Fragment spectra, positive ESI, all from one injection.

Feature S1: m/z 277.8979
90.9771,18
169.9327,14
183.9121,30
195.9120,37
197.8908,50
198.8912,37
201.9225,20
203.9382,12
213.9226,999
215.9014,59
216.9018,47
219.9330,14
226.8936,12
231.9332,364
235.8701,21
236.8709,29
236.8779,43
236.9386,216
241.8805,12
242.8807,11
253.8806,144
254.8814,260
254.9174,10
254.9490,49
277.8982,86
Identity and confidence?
Likely inorganic or metal-containing ion. Estimated probability 0.65. RT 1997 s.

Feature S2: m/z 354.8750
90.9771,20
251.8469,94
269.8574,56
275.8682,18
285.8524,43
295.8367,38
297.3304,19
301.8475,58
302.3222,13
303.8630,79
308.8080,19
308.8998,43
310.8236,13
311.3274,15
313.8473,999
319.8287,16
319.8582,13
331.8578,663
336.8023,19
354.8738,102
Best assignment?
Likely inorganic or metal-containing ion. Estimated probability 0.80. RT 2001 s.

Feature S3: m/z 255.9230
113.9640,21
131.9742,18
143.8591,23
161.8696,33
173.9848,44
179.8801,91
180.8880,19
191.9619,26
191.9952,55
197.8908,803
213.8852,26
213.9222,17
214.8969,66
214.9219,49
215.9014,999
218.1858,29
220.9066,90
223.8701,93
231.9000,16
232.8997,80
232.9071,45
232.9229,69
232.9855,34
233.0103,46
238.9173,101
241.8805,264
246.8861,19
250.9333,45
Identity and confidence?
Likely inorganic or metal-containing ion. Estimated probability 0.80. RT 1994 s.

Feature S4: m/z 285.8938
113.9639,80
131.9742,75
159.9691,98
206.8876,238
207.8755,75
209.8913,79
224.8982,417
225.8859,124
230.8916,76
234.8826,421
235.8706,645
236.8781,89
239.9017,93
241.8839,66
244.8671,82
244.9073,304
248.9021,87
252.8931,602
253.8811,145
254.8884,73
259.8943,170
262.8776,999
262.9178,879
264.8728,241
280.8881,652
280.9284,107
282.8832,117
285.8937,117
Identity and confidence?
Likely inorganic or metal-containing ion. Estimated probability 0.80. RT 1994 s.

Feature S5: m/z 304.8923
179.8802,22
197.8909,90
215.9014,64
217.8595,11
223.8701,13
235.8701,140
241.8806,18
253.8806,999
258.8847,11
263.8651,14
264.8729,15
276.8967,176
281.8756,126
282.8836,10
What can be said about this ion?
Likely inorganic or metal-containing ion. Estimated probability 0.80. RT 1998 s.

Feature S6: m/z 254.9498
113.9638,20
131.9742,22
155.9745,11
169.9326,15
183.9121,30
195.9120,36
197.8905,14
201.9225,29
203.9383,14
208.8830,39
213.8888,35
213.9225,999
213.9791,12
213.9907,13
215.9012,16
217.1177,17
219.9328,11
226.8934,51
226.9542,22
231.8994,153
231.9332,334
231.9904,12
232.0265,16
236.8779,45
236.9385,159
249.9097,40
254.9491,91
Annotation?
Likely inorganic or metal-containing ion. Estimated probability 0.80. RT 2006 s.

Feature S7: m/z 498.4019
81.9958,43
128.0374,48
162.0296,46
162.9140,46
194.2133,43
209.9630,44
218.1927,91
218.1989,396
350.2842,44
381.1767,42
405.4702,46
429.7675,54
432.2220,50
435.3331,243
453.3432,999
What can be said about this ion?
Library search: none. No confident formula. Mass differences fit C2H7N to 453.3432. RT 1994 s.

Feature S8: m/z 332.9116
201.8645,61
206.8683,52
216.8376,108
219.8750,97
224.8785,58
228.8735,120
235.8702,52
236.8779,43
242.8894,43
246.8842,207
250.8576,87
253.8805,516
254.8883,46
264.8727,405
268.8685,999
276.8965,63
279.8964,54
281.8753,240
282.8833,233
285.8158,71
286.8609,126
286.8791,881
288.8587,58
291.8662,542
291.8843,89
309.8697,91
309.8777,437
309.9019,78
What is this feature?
Likely inorganic or metal-containing ion. Estimated probability 0.80. RT 1994 s.

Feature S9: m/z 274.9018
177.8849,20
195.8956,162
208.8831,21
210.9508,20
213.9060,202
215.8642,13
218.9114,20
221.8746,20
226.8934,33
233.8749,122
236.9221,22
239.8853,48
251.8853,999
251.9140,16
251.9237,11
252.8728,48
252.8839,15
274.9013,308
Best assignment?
Likely inorganic or metal-containing ion. Estimated probability 0.80. RT 1996 s.

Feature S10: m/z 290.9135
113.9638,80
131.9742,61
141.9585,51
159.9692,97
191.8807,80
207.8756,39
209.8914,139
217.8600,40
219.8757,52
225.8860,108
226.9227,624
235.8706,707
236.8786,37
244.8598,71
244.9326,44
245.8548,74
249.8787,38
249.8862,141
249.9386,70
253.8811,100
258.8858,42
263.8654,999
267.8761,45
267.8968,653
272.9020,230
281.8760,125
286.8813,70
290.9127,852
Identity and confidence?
Likely inorganic or metal-containing ion. Estimated probability 0.80. RT 2000 s.

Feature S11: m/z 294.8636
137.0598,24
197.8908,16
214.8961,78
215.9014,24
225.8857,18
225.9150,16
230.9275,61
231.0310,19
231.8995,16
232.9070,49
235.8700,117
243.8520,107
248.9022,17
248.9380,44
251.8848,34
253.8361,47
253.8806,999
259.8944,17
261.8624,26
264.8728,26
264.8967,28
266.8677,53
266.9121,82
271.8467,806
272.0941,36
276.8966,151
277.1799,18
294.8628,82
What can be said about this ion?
Likely inorganic or metal-containing ion. Estimated probability 0.80. RT 1997 s.

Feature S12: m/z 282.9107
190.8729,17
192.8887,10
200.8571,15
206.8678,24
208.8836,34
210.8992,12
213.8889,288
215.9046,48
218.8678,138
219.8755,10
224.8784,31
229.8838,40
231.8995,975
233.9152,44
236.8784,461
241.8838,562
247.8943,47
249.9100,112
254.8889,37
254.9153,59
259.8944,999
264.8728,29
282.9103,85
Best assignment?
Likely inorganic or metal-containing ion. Estimated probability 0.80. RT 1995 s.

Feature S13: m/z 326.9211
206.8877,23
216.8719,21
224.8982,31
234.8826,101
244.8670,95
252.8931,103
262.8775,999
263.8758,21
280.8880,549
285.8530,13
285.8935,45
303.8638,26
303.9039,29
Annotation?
Likely inorganic or metal-containing ion. Estimated probability 0.80. RT 1998 s.

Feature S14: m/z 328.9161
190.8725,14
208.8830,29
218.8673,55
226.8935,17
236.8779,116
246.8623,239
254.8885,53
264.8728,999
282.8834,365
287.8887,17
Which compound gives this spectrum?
Likely inorganic or metal-containing ion. Estimated probability 0.80. RT 1998 s.

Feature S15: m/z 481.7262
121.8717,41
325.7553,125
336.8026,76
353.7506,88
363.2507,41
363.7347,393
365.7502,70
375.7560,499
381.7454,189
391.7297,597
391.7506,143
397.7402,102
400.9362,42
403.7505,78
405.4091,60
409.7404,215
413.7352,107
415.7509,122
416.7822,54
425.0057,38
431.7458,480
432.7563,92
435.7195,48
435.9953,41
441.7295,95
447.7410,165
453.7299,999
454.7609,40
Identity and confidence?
Likely inorganic or metal-containing ion. Estimated probability 0.65. RT 1996 s.

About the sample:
Organism or sample type: Euploea core
Acquired on: Q Exactive
Study design: Untargeted metabolomics of a gut segment (midgut, MG1) from the butterfly Euploea core.
Study: Euploeacore ECMG1gutsegment untargeted mzxml
MassIVE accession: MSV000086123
